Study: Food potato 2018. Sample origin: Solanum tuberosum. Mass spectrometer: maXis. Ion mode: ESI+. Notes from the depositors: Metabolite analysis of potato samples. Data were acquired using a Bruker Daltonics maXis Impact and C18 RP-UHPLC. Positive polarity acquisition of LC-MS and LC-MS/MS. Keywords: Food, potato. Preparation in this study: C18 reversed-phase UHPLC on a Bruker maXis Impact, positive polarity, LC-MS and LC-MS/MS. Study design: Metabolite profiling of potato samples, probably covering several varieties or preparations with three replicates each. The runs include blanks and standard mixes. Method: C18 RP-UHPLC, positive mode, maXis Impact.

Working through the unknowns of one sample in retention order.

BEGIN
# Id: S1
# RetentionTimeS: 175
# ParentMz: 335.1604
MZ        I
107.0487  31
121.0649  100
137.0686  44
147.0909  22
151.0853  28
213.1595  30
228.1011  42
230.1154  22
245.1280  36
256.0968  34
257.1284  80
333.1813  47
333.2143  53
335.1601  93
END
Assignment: Unassigned.

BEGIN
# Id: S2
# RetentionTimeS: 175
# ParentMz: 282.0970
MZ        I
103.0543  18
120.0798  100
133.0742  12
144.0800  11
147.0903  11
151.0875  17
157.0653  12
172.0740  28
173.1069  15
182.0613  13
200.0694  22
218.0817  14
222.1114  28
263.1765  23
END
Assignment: Ion C13H16NO6+, likely [M+H]+ of C13H15NO6; structure open. Class: Carboxylic acids and derivatives. A better scan would help confirm this.
Chance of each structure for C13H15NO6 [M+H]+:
  11% O=C(O)CC(O)C(=O)NC(Cc1ccccc1)C(=O)O (in silico)
  6% O=C(CC(O)C(=O)O)NC(Cc1ccccc1)C(=O)O (in silico)
  83% none of these
Peak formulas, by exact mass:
  103.0543 C8H7+
  120.0798 C8H10N+
  144.0800 C10H10N+
  157.0653 C11H9O+
  172.0740 C11H10NO+
  200.0694 C12H10NO2+
  218.0817 C12H12NO3+

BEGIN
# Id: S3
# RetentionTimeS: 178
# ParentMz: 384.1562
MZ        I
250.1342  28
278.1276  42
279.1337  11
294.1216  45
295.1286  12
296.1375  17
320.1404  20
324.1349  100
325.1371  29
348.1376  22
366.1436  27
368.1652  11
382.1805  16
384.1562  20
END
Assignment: Tentative composition C20H22N3O5+.
Peak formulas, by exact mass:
  278.1276 C17H16N3O+
  294.1216 C17H16N3O2+
  296.1375 C17H18N3O2+
  320.1404 C19H18N3O2+
  324.1349 C18H18N3O3+
  366.1436 C20H20N3O4+
  384.1562 C20H22N3O5+ (precursor)

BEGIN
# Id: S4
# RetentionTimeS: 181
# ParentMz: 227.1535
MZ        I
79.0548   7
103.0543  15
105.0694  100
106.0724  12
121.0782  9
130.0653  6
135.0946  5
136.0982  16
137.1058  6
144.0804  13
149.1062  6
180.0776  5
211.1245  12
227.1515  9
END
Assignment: Ion C15H19N2+, likely [M+H]+ of C15H18N2; structure open.
Peak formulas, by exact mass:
  79.0548 C6H7+
  103.0543 C8H7+
  105.0694 C8H9+
  130.0653 C9H8N+
  137.1058 C8H13N2+
  144.0804 C10H10N+
  227.1515 C15H19N2+ (precursor)

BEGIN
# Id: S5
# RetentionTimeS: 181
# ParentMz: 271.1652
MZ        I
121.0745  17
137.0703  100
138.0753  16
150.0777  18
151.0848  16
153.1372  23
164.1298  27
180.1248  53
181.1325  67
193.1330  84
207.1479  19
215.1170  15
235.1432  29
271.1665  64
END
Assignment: Formula candidates: C13H23N2O4+ (score 0.83, explains 94%). If right, neutral C13H22N2O4, [M+H]+. If C13H23N2O4+: peaks explained: 235.1432 C13H19N2O2+, 207.1479 C12H19N2O+, 193.1330 C11H17N2O+, 181.1325 C10H17N2O+, 153.1372 C9H17N2+, 151.0848 C8H11N2O+, 137.0703 C7H9N2O+, 121.0745 C7H9N2+. Neutral losses: 2 H2O to 235.1432, CH2O2 + H2O to 207.1479.

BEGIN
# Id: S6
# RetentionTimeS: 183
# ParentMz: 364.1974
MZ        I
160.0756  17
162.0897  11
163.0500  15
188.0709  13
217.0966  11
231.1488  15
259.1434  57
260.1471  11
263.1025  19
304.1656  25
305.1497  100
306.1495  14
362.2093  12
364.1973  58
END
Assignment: Ion C17H26N5O4+, likely [M+H]+ of C17H25N5O4; structure open.
Peak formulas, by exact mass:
  160.0756 C10H10NO+
  162.0897 C10H12NO+
  163.0500 C8H7N2O2+
  188.0709 C11H10NO2+
  217.0966 C12H13N2O2+
  231.1488 C14H19N2O+
  259.1434 C15H19N2O2+
  263.1025 C13H15N2O4+
  304.1656 C16H22N3O3+
  305.1497 C16H21N2O4+
  364.1973 C17H26N5O4+ (precursor)

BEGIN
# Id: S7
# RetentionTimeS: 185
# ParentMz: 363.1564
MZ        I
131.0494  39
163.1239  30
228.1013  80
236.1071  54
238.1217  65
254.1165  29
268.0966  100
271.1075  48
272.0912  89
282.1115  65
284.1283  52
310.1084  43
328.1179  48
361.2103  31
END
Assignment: Formula candidates: C18H23N2O6+ (score 0.09, explains 88%). Neutral losses: H2O + NH3 to 328.1179, C3H9NO2 to 272.0912.

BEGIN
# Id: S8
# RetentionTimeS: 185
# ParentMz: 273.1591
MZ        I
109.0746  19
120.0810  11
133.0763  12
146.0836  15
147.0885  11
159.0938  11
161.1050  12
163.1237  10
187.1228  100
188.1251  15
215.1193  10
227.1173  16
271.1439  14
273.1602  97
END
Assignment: Formula candidates: C16H21N2O2+ (score 0.61, explains 65%). If right, neutral C16H20N2O2, [M+H]+. If C16H21N2O2+: main product ions: 227.1173 C14H15N2O+, 187.1228 C12H15N2+, 163.1237 C10H15N2+, 161.1050 C10H13N2+, 133.0763 C8H9N2+, 120.0810 C8H10N+, 109.0746 C6H9N2+. Neutral losses: C2H6O to 227.1173.

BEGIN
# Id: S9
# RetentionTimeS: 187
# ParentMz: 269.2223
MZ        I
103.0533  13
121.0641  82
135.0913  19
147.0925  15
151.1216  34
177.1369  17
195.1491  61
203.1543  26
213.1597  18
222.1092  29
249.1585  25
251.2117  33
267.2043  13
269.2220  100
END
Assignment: Ion C15H29N2O2+, likely [M+H]+ of C15H28N2O2; structure open. A better scan would help confirm this.
Peak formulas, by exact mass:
  103.0533 C8H7+
  121.0641 C8H9O+
  151.1216 C9H15N2+
  195.1491 C11H19N2O+
  203.1543 C13H19N2+
  213.1597 C11H21N2O2+
  251.2117 C15H27N2O+
  269.2220 C15H29N2O2+ (precursor)

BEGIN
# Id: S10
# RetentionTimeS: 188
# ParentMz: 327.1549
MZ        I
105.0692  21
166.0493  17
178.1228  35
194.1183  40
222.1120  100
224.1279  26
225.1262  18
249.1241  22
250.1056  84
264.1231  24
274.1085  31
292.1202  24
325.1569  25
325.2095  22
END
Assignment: Tentative composition C15H23N2O6+. A better scan would help confirm this.
Peak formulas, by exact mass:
  105.0692 C8H9+
  166.0493 C8H8NO3+
  178.1228 C11H16NO+
  194.1183 C11H16NO2+
  222.1120 C12H16NO3+
  224.1279 C12H18NO3+
  249.1241 C13H17N2O3+
  250.1056 C13H16NO4+
  264.1231 C14H18NO4+
  274.1085 C15H16NO4+

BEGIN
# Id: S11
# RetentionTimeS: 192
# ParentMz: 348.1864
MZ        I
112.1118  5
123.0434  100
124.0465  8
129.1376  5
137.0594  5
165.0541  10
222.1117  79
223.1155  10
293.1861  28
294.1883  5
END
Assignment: Small ions: 129.1376 C7H17N2+, 112.1118 C7H14N+.

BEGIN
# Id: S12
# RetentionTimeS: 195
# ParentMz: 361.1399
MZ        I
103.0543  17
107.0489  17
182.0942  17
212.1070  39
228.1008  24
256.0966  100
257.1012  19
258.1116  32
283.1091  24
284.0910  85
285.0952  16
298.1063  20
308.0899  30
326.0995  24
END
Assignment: Ion C18H21N2O6+, likely [M+H]+ of C18H20N2O6; structure open.
Peak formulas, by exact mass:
  103.0543 C8H7+
  107.0489 C7H7O+
  182.0942 C13H12N+
  212.1070 C14H14NO+
  228.1008 C14H14NO2+
  256.0966 C15H14NO3+
  258.1116 C15H16NO3+
  284.0910 C16H14NO4+
  298.1063 C17H16NO4+
  308.0899 C18H14NO4+
  326.0995 C18H16NO5+

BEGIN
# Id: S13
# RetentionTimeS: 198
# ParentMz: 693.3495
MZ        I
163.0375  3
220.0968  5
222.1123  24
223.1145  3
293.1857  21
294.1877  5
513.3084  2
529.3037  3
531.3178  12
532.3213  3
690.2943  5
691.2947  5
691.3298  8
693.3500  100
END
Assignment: Tentatively O=C(C=Cc1ccc(O)c(O)c1)NCCCN(CCCCNCCCNC(=O)CCc1ccc(O)c(O)c1)C(=O)CCc1ccc(O)c(O)c1 (C37H48N4O9, [M+H]+). Class: Phenols.
Chance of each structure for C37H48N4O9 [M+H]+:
  70% O=C(C=Cc1ccc(O)c(O)c1)NCCCN(CCCCNCCCNC(=O)CCc1ccc(O)c(O)c1)C(=O)CCc1ccc(O)c(O)c1
  30% none of these
Peak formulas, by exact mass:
  163.0375 C9H7O3+
  220.0968 C12H14NO3+
  222.1123 C12H16NO3+
  693.3500 C37H49N4O9+ (precursor)

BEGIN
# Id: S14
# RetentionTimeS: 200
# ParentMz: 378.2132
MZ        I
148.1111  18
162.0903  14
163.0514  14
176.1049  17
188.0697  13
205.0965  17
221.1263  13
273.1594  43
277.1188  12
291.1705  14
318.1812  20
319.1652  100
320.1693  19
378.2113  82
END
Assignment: Ion C18H28N5O4+, likely [M+H]+ of C18H27N5O4; structure open. A better scan would help confirm this.
Peak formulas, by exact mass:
  148.1111 C10H14N+
  162.0903 C10H12NO+
  188.0697 C11H10NO2+
  205.0965 C11H13N2O2+
  221.1263 C12H17N2O2+
  273.1594 C16H21N2O2+
  277.1188 C14H17N2O4+
  291.1705 C16H23N2O3+
  318.1812 C17H24N3O3+
  319.1652 C17H23N2O4+
  378.2113 C18H28N5O4+ (precursor)

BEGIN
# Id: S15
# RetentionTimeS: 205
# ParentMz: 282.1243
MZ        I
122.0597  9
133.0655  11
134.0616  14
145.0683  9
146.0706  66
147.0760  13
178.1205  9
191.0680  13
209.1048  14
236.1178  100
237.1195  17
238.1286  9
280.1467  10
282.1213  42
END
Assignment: Ion C16H16N3O2+, likely [M+H]+ of C16H15N3O2; structure open.
Peak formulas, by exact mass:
  122.0597 C7H8NO+
  133.0655 C9H9O+
  146.0706 C8H8N3+
  209.1048 C14H13N2+
  236.1178 C15H14N3+
  282.1213 C16H16N3O2+ (precursor)

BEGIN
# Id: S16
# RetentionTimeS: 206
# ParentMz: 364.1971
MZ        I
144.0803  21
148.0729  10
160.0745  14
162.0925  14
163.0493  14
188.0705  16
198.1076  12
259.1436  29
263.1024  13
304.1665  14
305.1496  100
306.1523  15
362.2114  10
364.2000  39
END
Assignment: Ion C17H26N5O4+, likely [M+H]+ of C17H25N5O4; structure open.
Peak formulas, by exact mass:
  144.0803 C10H10N+
  160.0745 C10H10NO+
  163.0493 C8H7N2O2+
  188.0705 C11H10NO2+
  259.1436 C15H19N2O2+
  263.1024 C13H15N2O4+
  304.1665 C16H22N3O3+
  305.1496 C16H21N2O4+
  364.2000 C17H26N5O4+ (precursor)

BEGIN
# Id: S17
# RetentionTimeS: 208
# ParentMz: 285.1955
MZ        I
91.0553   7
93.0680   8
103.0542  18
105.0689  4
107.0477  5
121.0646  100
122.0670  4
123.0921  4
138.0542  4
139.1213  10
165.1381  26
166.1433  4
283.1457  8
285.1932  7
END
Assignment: Tentative composition C18H25N2O+. Another ion of the same compound would help confirm this.
Peak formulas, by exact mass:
  91.0553 C7H7+
  93.0680 C7H9+
  103.0542 C8H7+
  107.0477 C7H7O+
  121.0646 C8H9O+
  123.0921 C7H11N2+
  139.1213 C8H15N2+
  165.1381 C10H17N2+
  285.1932 C18H25N2O+ (precursor)

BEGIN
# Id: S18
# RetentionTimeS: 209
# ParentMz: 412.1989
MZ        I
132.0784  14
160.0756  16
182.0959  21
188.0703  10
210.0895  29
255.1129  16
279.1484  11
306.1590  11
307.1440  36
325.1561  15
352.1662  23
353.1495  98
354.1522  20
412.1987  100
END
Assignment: Ion C21H26N5O4+, likely [M+H]+ of C21H25N5O4; structure open. Class: Carboxylic acids and derivatives.
Peak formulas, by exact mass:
  160.0756 C10H10NO+
  182.0959 C13H12N+
  188.0703 C11H10NO2+
  210.0895 C14H12NO+
  255.1129 C15H15N2O2+
  279.1484 C18H19N2O+
  306.1590 C19H20N3O+
  307.1440 C19H19N2O2+
  325.1561 C19H21N2O3+
  352.1662 C20H22N3O3+
  353.1495 C20H21N2O4+
  412.1987 C21H26N5O4+ (precursor)

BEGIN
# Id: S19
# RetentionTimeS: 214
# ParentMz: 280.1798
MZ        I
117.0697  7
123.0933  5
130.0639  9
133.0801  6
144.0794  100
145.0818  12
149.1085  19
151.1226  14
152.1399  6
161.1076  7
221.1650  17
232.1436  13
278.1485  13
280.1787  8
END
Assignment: Tentative composition C18H22N3+.
Peak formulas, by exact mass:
  117.0697 C9H9+
  130.0639 C9H8N+
  144.0794 C10H10N+
  151.1226 C9H15N2+
  161.1076 C10H13N2+
  280.1787 C18H22N3+ (precursor)

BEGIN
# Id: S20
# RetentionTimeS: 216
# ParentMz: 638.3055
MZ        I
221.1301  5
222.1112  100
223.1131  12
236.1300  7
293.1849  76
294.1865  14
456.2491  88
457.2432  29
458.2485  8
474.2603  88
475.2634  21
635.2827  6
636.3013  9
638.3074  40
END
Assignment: Tentatively O=C(CCc1ccc(O)c(O)c1)NCCCCN(CCCNC(=O)CCc1ccc(O)c(O)c1)C(=O)CCc1ccc(O)c(O)c1 (C34H43N3O9, [M+H]+). Class: Phenols.
Chance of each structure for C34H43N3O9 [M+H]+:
  58% O=C(CCc1ccc(O)c(O)c1)NCCCCN(CCCNC(=O)CCc1ccc(O)c(O)c1)C(=O)CCc1ccc(O)c(O)c1
  42% none of these
Peak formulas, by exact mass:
  221.1301 C17H17+
  222.1112 C12H16NO3+
  293.1849 C16H25N2O3+

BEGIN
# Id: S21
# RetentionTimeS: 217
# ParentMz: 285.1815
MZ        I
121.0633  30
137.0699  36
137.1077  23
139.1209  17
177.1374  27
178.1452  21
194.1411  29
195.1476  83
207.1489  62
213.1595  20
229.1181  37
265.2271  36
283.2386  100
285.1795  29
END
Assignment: Neutral losses: C4H8 to 229.1181. Small ions: 137.1077 C8H13N2+.

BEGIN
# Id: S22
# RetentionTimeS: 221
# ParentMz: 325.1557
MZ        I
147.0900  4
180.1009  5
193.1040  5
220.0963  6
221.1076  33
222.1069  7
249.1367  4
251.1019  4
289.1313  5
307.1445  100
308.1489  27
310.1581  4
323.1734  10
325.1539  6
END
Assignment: Formula candidates: C16H22FN2O4+ (score 0.70, explains 69%). If right, neutral C16H21FN2O4, [M+H]+. If C16H22FN2O4+: peaks explained: 307.1445 C16H20FN2O3+, 289.1313 C16H18FN2O2+, 251.1019 C12H15N2O4+, 249.1367 C14H18FN2O+. Neutral losses: H2O to 307.1445.

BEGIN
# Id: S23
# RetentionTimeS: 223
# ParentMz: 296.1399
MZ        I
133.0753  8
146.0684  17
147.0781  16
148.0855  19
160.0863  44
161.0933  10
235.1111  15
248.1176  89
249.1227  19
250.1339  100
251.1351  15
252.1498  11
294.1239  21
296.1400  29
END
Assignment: Ion C17H18N3O2+, likely [M+H]+ of C17H17N3O2; structure open.
Peak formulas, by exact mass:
  133.0753 C8H9N2+
  148.0855 C8H10N3+
  160.0863 C9H10N3+
  248.1176 C16H14N3+
  250.1339 C16H16N3+
  252.1498 C16H18N3+
  296.1400 C17H18N3O2+ (precursor)

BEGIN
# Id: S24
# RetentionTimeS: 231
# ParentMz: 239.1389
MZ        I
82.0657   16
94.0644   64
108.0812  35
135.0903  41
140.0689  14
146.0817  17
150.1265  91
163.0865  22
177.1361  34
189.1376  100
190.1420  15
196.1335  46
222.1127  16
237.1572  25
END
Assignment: Ion C12H19N2O3+, likely [M+H]+ of C12H18N2O3; structure open.
Peak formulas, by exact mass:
  82.0657 C5H8N+
  94.0644 C6H8N+
  108.0812 C7H10N+
  140.0689 C7H10NO2+
  146.0817 C6H12NO3+
  150.1265 C10H16N+
  163.0865 C9H11N2O+
  177.1361 C11H17N2+
  196.1335 C11H18NO2+
  222.1127 C12H16NO3+

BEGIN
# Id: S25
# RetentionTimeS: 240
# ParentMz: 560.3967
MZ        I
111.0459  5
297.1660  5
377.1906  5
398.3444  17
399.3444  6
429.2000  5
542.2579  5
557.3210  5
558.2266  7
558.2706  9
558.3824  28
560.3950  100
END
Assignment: Tentative composition C33H54NO6+. A better scan would help confirm this.

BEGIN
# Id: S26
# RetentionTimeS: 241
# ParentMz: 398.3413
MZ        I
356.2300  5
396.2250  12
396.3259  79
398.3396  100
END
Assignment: Tentative composition C27H44NO+.

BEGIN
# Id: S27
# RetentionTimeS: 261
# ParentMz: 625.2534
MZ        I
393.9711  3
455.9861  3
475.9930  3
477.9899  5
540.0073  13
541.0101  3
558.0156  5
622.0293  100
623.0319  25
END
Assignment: Tentative composition C36H37N2O8+. Some main peaks are unassigned, so the spectrum may be mixed.

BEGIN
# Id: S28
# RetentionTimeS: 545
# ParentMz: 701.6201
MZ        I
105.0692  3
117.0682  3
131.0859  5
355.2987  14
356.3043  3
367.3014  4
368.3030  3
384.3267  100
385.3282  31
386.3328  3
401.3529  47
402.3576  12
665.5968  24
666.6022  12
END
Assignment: Tentative composition C44H81N2O4+. Class: Fatty Acyls.
Chance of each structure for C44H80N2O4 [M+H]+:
  28% CCCCCCC(O)CCCCCCCCCCC(=O)NCc1cccc(CNC(=O)CCCCCCCCCCC(O)CCCCCC)c1
  17% CCCCCCC(O)CCCCCCCCCCC(=O)NCc1ccc(CNC(=O)CCCCCCCCCCC(O)CCCCCC)cc1
  3% CCCCCCCC(O)CCCCCCCCCC(=O)NCc1cccc(CNC(=O)CCCCCCCCCC(O)CCCCCCC)c1
  52% none of these
Peak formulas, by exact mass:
  131.0859 C10H11+
  355.2987 C25H39O+
  384.3267 C26H42NO+
  401.3529 C26H45N2O+
  665.5968 C44H77N2O2+

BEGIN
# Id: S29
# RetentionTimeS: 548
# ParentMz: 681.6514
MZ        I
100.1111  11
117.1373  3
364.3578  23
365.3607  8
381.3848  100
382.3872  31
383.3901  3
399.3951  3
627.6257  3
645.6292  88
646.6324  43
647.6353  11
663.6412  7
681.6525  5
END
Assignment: Tentatively CCCCCCC(O)CCCCCCCCCCC(=O)NCCCCCCNC(=O)CCCCCCCCCCC(O)CCCCCC or a related isomer (C42H84N2O4, [M+H]+). Class: Fatty Acyls.
Chance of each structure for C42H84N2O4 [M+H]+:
  51% CCCCCCC(O)CCCCCCCCCCC(=O)NCCCCCCNC(=O)CCCCCCCCCCC(O)CCCCCC
  4% CCCCCCCCC(O)CCCCCCCCC(=O)NCCCCCCNC(=O)CCCCCCCCC(O)CCCCCCCC
  45% none of these
Peak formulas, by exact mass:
  100.1111 C6H14N+
  364.3578 C24H46NO+
  381.3848 C24H49N2O+
  645.6292 C42H81N2O2+
  663.6412 C42H83N2O3+
  681.6525 C42H85N2O4+ (precursor)
